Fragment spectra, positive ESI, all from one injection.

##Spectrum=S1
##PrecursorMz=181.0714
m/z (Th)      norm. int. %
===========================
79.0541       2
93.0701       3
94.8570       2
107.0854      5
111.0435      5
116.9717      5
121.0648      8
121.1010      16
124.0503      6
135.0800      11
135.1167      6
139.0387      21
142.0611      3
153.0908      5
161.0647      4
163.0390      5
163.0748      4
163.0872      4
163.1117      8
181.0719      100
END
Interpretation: Tentative composition C7H9N4O2+. This spectrum alone may not be enough to confirm it. RT = 544 s

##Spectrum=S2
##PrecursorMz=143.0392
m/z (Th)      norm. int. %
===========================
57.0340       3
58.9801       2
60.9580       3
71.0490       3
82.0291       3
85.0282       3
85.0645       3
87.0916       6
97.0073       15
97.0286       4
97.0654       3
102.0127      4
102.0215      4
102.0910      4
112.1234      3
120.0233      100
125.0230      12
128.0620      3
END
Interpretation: Unassigned. RT = 544 s

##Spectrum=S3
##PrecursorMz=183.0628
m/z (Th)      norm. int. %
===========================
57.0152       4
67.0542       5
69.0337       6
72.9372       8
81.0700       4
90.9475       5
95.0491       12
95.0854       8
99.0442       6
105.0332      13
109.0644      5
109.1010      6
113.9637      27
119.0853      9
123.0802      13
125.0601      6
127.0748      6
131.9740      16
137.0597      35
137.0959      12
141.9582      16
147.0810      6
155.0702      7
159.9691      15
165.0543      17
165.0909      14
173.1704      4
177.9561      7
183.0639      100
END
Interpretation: Low-mass fragments fit 127.0748 C7H11O2+, 99.0442 C5H7O2+, 81.0700 C6H9+, 69.0337 C4H5O+, 67.0542 C5H7+. RT = 546 s

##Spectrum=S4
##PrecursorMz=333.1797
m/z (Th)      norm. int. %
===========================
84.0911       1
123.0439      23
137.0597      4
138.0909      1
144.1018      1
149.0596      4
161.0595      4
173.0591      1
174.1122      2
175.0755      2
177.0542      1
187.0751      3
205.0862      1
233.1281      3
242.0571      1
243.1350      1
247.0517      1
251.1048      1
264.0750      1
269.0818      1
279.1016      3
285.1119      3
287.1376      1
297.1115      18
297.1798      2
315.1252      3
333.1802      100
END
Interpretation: Low-mass fragments fit 174.1122 C8H16NO3+, 137.0597 C8H9O2+, 123.0439 C7H7O2+. RT = 547 s

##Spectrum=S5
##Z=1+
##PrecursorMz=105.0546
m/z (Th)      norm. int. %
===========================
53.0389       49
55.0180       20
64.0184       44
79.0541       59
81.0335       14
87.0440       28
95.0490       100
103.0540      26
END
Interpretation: C4H9O3+; most likely C4H8O3 as [M+H]+. No structure assigned. RT = 548 s

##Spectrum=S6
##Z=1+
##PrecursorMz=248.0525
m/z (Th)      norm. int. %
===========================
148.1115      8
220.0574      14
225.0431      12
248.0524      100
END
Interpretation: Ion formula C10H11NNaO5+; adduct and structure open. This ion alone may not settle the call. RT = 549 s

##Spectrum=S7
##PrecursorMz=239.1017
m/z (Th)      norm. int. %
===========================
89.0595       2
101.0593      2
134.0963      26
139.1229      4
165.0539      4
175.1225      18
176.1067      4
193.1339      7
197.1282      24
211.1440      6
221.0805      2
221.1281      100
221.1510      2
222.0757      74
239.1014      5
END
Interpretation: Ion formula C11H15N2O4+; adduct and structure open. This scan alone may not settle the call. RT = 550 s

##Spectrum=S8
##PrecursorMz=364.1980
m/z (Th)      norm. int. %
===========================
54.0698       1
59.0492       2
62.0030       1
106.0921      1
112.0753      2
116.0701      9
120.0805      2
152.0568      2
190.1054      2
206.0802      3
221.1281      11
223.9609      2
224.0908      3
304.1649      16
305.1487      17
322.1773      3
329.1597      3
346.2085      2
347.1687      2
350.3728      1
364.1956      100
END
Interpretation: Low-mass fragments fit 120.0805 C8H10N+, 116.0701 C5H10NO2+, 112.0753 C6H10NO+, 59.0492 C3H7O+. RT = 550 s

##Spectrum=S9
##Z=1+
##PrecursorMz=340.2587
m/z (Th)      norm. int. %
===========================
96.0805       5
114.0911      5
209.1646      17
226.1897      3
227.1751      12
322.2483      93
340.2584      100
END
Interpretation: [M+H]+ of C18H33N3O3, probably O=C1CCCCCNC(=O)CCCCCNC(=O)CCCCCN1. Likely class: Lactams. (p = 0.74). RT = 554 s.
Ranked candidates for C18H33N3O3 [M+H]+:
- O=C1CCCCCNC(=O)CCCCCNC(=O)CCCCCN1: 0.74
- other: 0.26
Peaks:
- 340.2584 = precursor
- 322.2483 = C18H32N3O2+ (H2O lost)
- 227.1751 = C12H23N2O2+
- 209.1646 = C12H21N2O+
- 114.0911 = C6H12NO+
- 96.0805 = C6H10N+

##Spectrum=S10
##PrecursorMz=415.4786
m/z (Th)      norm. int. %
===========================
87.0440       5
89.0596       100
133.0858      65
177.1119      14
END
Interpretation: Low-mass fragments fit 133.0858 C6H13O3+, 89.0596 C4H9O2+, 87.0440 C4H7O2+. Often a marker: 133.0858 (polyethylene glycol unit), 89.0596 (polyethylene glycol unit); isomers are possible. RT = 556 s

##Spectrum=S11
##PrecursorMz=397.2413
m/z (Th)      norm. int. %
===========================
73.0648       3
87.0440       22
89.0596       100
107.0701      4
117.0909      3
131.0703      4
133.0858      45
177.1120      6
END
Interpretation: Tentative composition C18H37O9+. (p = 0.90). RT = 556 s.
Ranked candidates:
- Nonaethylene glycol, OCCOCCOCCOCCOCCOCCOCCOCCOCCO as [M+H-H2O]+: 0.29
- C=COCCOCCOCCOCCOCCOCCOCCOCCO as [M+H]+: 0.23
- 1,4,7,10,13,16,19,22,25-nonaoxacycloheptacosane, C1COCCOCCOCCOCCOCCOCCOCCOCCO1 as [M+H]+: 0.11
- CCOCCOCCOCCOCCOCCOCCOCCC(=O)OC as [M+H]+: 0.06
- other: 0.31
Peaks:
- 177.1120 = C8H17O4+
- 133.0858 = C6H13O3+
- 131.0703 = C6H11O3+
- 89.0596 = C4H9O2+
- 87.0440 = C4H7O2+

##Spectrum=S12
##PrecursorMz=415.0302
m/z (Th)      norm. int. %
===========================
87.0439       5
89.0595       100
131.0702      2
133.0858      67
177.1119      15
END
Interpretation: Low-mass fragments fit 133.0858 C6H13O3+, 89.0595 C4H9O2+. Often a marker: 133.0858 (polyethylene glycol unit), 89.0595 (polyethylene glycol unit); isomers are possible. RT = 557 s

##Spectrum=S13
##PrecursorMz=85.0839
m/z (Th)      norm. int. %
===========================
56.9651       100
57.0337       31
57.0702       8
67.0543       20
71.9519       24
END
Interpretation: Ion formula C5H10N+; adduct and structure open. The selected precursor is its M+1 isotope peak. RT = 557 s

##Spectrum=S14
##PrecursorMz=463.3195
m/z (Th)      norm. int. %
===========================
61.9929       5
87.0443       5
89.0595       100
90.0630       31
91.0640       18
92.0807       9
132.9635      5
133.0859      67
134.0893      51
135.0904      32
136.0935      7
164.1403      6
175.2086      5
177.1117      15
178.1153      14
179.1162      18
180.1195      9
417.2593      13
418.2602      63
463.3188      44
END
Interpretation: Low-mass fragments fit 133.0859 C6H13O3+, 89.0595 C4H9O2+, 87.0443 C4H7O2+. Often a marker: 133.0859 (polyethylene glycol unit), 89.0595 (polyethylene glycol unit); isomers are possible. RT = 558 s

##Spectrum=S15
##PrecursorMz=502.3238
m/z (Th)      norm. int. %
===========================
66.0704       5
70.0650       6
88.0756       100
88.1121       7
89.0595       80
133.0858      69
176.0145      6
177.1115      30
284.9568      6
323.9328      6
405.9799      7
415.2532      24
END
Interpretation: C23H44N5O7+; most likely C23H43N5O7 as [M+H]+. No structure assigned. This scan alone may not settle the call. (p = 0.71). RT = 559 s.
Peaks:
- 415.2532 = C19H35N4O6+ (C4H9NO lost)
- 177.1115 = C8H17O4+
- 133.0858 = C6H13O3+
- 89.0595 = C4H9O2+
- 88.1121 = C5H14N+
- 88.0756 = C4H10NO+
- 70.0650 = C4H8N+

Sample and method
Organism: Homo sapiens
Sample: extract: lyophilized; treatment: vegan diet; material: stool; method: LC-MS/MS positive, data-dependent MS2 setting IE2
Study: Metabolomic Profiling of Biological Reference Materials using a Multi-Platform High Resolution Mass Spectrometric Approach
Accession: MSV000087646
